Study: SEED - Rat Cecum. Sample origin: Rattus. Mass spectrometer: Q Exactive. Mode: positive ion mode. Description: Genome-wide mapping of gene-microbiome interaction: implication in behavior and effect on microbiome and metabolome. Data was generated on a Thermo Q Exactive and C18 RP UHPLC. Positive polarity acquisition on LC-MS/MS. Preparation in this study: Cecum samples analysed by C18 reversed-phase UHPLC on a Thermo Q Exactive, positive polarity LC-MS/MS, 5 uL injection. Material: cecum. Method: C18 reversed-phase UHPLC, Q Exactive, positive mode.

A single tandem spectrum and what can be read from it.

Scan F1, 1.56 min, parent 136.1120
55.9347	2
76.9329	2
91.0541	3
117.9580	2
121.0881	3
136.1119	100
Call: Ion formula C9H14N+; adduct and structure open.
